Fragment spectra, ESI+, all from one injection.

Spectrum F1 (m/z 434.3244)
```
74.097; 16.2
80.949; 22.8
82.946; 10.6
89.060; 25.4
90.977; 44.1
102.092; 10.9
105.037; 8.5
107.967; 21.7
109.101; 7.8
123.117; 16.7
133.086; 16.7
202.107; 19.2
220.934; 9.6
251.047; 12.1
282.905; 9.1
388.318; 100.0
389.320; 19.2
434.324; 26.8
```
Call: Low-mass fragments fit 133.086 C6H13O3+, 109.101 C8H13+, 102.092 C5H12NO+, 89.060 C4H9O2+, 74.097 C4H12N+. Often a marker: 133.086 (polyethylene glycol unit), 89.060 (polyethylene glycol unit); isomers are possible. Elutes at 303 s.

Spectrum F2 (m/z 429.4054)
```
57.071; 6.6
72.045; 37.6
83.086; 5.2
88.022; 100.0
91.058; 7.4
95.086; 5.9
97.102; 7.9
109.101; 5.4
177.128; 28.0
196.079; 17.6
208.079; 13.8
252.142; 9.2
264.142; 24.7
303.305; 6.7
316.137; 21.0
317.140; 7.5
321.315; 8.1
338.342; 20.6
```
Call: Tentative composition C25H53N2O3+. A better scan would help confirm this. Much of the strong signal is not assigned to this ion. Elutes at 300 s.

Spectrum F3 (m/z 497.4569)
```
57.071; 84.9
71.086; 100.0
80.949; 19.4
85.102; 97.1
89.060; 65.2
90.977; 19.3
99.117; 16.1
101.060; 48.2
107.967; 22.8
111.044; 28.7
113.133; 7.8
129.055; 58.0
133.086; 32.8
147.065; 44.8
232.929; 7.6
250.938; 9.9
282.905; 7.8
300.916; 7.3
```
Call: Low-mass fragments fit 133.086 C6H13O3+, 129.055 C6H9O3+, 113.133 C8H17+, 111.044 C6H7O2+, 101.060 C5H9O2+, 99.117 C7H15+, 89.060 C4H9O2+, 85.102 C6H13+, 71.086 C5H11+, 57.071 C4H9+. Often a marker: 133.086 (polyethylene glycol unit), 89.060 (polyethylene glycol unit); isomers are possible. Elutes at 299 s.

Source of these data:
Organism: Mus musculus
Acquired on: Q Exactive Plus
Study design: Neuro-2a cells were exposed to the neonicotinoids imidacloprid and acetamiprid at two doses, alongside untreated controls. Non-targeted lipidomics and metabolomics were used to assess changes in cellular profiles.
Run details: strain: Neuro-2a; treatment: imidacloprid; material: cells
Study: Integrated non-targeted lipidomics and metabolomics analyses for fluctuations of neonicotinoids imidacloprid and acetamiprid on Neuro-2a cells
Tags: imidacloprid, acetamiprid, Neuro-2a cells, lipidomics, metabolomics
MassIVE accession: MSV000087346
